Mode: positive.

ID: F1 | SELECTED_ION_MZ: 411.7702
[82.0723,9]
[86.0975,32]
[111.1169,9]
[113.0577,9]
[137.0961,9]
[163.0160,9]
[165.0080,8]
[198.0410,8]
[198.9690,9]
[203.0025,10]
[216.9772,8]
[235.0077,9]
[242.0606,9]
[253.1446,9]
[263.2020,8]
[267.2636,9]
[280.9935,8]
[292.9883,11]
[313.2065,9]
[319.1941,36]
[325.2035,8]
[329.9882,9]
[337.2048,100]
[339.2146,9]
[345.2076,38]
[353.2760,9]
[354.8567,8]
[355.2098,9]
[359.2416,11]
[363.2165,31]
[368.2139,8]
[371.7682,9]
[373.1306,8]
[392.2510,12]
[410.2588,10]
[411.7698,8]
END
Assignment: No confident formula. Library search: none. Eluted at 508 s.

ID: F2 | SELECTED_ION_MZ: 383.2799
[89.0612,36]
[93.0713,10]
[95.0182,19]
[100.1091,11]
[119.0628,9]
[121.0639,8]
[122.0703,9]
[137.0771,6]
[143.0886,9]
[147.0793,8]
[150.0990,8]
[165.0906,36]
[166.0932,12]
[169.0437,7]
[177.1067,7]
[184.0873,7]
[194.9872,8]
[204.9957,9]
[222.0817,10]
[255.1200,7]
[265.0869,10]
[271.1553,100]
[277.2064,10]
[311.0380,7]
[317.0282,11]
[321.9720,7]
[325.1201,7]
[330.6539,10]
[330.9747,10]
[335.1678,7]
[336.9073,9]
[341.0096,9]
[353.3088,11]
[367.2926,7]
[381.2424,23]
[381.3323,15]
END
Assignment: Ion formula C22H39O5+; adduct and structure open. Eluted at 518 s.

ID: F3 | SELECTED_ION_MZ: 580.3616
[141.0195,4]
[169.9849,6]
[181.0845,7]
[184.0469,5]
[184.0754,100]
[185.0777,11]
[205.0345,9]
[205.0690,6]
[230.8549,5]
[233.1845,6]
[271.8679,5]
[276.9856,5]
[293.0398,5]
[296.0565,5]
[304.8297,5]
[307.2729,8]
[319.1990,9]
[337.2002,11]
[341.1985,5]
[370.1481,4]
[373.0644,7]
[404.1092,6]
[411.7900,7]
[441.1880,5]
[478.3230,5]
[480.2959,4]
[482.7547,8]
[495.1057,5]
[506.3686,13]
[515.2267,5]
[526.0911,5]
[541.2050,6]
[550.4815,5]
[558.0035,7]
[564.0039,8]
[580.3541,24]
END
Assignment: Tentative composition C28H55NO9P+. Likely class: Glycerophospholipids. Eluted at 520 s.
Peaks:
341.1985 = C18H29O6+
184.0754 = C5H15NO4P+
141.0195 = C6H5O4+

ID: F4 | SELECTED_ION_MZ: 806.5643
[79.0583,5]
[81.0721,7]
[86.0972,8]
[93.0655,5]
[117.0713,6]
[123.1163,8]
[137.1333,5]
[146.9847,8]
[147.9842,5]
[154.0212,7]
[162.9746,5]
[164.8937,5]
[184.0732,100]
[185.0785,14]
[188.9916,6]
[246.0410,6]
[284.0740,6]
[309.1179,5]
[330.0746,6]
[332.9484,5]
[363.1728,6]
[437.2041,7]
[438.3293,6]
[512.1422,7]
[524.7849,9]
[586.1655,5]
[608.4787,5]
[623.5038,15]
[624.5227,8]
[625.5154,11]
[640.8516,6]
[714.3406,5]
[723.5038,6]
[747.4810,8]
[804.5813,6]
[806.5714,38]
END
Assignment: Ion formula C46H81NO8P+; adduct and structure open. A better scan would help confirm this. Eluted at 521 s.
Peaks:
806.5714 = C46H81NO8P+ (precursor)
363.1728 = C20H28O4P+
330.0746 = C13H17NO7P+
284.0740 = C19H10NO2+
246.0410 = C12H8NO5+
184.0732 = C9H12O4+•
146.9847 = C4H4O4P+
137.1333 = C10H17+
117.0713 = C9H9+
86.0972 = C5H12N+

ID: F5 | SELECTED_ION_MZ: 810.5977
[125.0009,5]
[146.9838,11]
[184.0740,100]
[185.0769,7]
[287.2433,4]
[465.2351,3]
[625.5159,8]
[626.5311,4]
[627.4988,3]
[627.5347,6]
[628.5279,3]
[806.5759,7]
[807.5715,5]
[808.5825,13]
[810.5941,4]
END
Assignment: Likely the lipid PC 38:4 (C46H84NO8P, [M+H]+). A better scan would help confirm this. Eluted at 522 s.
Peaks:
184.0740 = C5H15NO4P+
125.0009 = C2H6O4P+

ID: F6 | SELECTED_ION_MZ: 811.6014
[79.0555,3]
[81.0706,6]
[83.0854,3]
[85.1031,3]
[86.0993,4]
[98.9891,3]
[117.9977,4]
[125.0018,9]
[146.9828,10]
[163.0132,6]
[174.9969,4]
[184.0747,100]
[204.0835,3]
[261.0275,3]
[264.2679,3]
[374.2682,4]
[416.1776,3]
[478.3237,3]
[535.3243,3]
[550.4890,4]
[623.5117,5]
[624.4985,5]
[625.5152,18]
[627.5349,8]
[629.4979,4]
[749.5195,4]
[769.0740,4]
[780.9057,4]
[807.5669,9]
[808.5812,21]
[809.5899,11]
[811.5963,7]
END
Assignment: A weak lead: PC 38:4, C46H84NO8P, [M+H]+. The selected precursor is its M+1 isotope peak. Eluted at 524 s.

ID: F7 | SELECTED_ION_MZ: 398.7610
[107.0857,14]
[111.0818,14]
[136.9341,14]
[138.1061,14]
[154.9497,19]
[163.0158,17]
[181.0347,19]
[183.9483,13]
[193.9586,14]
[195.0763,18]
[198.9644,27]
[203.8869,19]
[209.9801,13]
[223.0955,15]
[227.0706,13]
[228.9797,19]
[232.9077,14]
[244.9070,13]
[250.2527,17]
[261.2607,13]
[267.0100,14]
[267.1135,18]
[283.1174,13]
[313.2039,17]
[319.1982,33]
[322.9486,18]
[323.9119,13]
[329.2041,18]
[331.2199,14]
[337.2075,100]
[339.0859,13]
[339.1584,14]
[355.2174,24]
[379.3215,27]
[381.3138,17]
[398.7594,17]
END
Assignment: No confident formula. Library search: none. Eluted at 529 s.

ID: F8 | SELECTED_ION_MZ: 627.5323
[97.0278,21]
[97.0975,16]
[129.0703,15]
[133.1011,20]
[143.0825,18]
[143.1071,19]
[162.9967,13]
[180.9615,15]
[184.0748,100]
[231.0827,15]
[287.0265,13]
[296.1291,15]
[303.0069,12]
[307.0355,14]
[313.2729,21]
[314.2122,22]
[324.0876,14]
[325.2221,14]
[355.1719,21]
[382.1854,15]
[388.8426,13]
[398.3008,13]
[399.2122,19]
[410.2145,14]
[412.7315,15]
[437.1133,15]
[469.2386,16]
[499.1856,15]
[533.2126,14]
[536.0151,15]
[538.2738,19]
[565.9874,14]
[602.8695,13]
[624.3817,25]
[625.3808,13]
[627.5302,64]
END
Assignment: No confident formula. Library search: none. Eluted at 536 s.

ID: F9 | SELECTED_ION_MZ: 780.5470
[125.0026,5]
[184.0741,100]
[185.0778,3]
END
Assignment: Tentative composition C42H80NNaO8P+. Another ion of the same compound would help confirm this. Eluted at 540 s.

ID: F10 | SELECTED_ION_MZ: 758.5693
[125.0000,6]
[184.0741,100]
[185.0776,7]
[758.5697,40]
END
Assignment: A weak lead: PC 34:2, C42H80NO8P, [M+H]+. Eluted at 546 s.
Peaks:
758.5697 = C42H81NO8P+ (precursor)
184.0741 = C5H15NO4P+
125.0000 = C2H6O4P+

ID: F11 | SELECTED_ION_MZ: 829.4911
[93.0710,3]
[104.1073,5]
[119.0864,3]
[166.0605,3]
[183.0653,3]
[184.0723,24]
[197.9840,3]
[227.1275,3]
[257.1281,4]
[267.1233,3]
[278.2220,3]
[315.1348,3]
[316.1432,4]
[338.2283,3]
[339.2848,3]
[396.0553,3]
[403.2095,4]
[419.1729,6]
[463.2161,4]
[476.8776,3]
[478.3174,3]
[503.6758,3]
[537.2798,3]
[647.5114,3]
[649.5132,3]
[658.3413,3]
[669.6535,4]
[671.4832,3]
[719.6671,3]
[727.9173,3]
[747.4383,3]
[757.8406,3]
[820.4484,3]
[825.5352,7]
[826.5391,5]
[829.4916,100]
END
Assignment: No confident formula. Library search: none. Eluted at 548 s.

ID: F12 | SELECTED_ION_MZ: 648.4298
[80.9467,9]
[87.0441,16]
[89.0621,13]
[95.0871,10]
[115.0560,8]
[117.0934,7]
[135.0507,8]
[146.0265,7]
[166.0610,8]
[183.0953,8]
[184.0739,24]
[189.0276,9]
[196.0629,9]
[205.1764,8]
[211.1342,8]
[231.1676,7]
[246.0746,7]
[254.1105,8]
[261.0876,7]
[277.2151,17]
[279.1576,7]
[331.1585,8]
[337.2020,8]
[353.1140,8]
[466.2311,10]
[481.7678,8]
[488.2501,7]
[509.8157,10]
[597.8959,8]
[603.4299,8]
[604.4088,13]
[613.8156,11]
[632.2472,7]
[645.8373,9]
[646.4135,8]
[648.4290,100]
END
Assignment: No confident formula. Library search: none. Eluted at 555 s.

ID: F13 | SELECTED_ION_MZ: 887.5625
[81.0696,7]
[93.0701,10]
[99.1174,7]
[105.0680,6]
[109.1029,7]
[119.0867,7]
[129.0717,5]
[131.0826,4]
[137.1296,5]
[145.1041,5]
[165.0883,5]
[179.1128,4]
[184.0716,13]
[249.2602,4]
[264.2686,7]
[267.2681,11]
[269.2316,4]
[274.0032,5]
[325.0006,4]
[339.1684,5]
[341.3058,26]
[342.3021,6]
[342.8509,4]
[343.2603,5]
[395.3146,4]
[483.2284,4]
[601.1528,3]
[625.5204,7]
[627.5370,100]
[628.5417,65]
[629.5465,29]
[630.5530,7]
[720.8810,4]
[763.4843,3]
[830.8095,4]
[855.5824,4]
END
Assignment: Likely the lipid PI 38:4 (C47H83O13P, [M+H]+). Eluted at 556 s.
Peaks:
627.5370 = C41H71O4+
341.3058 = C21H41O3+
339.1684 = C14H27O9+
119.0867 = C9H11+
99.1174 = C7H15+
93.0701 = C7H9+
81.0696 = C6H9+

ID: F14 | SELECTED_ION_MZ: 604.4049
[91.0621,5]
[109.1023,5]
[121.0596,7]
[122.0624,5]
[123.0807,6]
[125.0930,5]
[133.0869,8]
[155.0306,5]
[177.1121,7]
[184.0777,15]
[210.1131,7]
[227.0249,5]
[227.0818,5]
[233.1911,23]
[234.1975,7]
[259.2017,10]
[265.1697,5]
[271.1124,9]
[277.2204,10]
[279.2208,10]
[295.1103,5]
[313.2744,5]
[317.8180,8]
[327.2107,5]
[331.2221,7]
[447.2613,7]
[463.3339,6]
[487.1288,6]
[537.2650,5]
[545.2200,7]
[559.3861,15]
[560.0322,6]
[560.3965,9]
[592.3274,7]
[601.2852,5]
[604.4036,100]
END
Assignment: Losses from the precursor: CH3NO to 559.3861. No confident formula. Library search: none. Eluted at 557 s.

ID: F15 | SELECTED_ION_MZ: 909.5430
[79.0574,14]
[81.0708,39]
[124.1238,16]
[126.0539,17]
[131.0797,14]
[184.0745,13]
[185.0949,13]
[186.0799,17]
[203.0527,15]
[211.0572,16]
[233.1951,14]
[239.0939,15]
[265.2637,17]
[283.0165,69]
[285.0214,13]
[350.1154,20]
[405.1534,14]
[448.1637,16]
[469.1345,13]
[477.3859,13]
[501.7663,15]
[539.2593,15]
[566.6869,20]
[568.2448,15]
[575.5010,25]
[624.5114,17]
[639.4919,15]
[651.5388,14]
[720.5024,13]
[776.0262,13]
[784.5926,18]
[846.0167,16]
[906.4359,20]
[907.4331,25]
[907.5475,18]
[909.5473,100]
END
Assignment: Tentative composition C47H83NaO13P+. Another ion of the same compound would help confirm this. Eluted at 576 s.

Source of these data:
MS platform: maXis 4G
Study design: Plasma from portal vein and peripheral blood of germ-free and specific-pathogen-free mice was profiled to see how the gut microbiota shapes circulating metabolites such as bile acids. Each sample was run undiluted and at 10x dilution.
This injection: run type: blank
Study: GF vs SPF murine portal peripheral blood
Tags: blood, mouse, bile acids, portal, peripheral, SPF
MassIVE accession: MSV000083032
